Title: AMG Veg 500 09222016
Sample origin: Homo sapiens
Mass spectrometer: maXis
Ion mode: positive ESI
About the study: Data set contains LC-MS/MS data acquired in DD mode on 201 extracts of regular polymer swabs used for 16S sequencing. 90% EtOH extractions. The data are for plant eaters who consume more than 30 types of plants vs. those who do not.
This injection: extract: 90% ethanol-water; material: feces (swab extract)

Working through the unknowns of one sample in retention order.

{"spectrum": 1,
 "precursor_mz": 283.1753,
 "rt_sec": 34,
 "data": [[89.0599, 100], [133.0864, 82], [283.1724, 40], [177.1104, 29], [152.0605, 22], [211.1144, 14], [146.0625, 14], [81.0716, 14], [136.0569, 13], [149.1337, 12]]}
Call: [M+H]+ of C12H26O7; best candidate, uncertain: Hexaethylene glycol, OCCOCCOCCOCCOCCOCCO. Likely class: Organooxygen compounds.
Ranked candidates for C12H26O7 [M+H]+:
Hexaethylene glycol, OCCOCCOCCOCCOCCOCCO (56%)
none of these (44%)
Fragment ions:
89.0599: C4H9O2+
133.0864: C6H13O3+
283.1724: C12H27O7+ precursor

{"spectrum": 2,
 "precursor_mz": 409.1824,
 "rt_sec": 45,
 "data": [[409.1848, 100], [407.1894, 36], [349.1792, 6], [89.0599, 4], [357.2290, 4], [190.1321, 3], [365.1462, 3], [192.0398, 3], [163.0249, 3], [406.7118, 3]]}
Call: Best ion formula, uncertain: C16H34KO9+. Another ion of the same compound would help confirm this.

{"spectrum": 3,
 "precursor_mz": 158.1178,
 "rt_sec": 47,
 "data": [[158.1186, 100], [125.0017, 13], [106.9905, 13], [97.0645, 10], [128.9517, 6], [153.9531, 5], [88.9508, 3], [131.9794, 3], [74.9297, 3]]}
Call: Ion formula C8H16NO2+; adduct and structure open. A better scan would help confirm this.

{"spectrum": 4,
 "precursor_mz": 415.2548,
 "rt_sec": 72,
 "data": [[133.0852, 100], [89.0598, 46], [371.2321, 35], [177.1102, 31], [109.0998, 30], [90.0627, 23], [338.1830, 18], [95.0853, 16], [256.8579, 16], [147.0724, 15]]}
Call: [M+H]+ of C18H38O10; best candidate, uncertain: Nonaethylene glycol, OCCOCCOCCOCCOCCOCCOCCOCCOCCO. Some main peaks are unassigned, so the spectrum may be mixed.

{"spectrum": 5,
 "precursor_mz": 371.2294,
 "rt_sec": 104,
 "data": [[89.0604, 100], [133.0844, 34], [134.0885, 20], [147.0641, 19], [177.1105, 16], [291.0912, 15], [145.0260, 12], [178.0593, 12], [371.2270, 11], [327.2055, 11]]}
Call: Best ion formula, uncertain: C16H35O9+. A better scan would help confirm this.

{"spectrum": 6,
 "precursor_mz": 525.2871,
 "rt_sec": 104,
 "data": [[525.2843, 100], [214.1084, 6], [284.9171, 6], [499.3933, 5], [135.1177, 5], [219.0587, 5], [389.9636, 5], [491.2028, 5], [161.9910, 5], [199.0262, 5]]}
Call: Best ion formula, uncertain: C22H46NaO12+. Another ion of the same compound would help confirm this.

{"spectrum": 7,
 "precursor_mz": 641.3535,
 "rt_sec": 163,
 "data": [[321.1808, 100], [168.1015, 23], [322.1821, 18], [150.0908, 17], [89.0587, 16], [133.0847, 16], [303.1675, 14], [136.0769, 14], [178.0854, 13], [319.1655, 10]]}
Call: Likely formula C17H24N2O4 ([2M+H]+, ion C34H49N4O8+). Another ion of the same compound would help confirm this.
Fragment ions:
150.0908: C9H12NO+
168.1015: C9H14NO2+
178.0854: C10H12NO2+
319.1655: C17H23N2O4+
321.1808: C17H25N2O4+

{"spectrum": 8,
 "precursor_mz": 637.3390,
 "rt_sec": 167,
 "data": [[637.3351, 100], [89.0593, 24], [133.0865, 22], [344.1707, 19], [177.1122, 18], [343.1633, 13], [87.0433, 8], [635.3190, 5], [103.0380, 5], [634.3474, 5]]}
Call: Fragments with one fitting formula: 133.0865 C6H13O3+, 103.0380 C4H7O3+, 89.0593 C4H9O2+, 87.0433 C4H7O2+. Commonly read as 133.0865 (polyethylene glycol unit), 89.0593 (polyethylene glycol unit), though other structures fit.
